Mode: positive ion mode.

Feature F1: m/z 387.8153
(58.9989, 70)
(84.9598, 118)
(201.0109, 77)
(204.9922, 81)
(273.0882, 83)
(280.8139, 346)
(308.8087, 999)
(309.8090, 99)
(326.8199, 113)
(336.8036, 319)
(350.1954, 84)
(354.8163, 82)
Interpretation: Likely inorganic or metal-containing ion. Elutes at 716 s.

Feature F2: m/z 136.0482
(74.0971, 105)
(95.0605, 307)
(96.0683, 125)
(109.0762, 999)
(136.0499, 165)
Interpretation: Ion formula probably C4H7N3NaO+. Another ion of the same compound would help confirm this. Elutes at 698 s.

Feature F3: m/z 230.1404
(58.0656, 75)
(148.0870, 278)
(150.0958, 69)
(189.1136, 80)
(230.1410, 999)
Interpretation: C12H16N5+; most likely C12H15N5 as [M+H]+. No structure assigned. This scan alone may not settle the call. Elutes at 549 s.
Possible structures for C12H15N5 [M+H]+ (probability): 0.05 Cc1cc(Nc2nc(C)cc(C)n2)nc(C)n1 (in silico) | 0.04 Cc1cc(C)nc(Nc2nc(C)cc(C)n2)n1 | 0.03 Cc1cc(Nc2cc(C)nc(C)n2)nc(C)n1 | 0.88 not listed
Assigned peaks: 58.0656: C3H8N+ | 148.0870: C8H10N3+ | 189.1136: C10H13N4+ | 230.1410: C12H16N5+ precursor

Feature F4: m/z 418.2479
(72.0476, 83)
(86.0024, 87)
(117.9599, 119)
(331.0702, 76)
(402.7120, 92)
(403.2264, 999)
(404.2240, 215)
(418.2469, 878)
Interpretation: Ranked ion formulas (unconfirmed): C26H32N3O2+ 0.16. Elutes at 475 s.

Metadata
Instrument: Q Exactive
This injection: run type: blank
Dataset: ABX 3D Mouse Plates 22-28
Keywords: 3DMouse
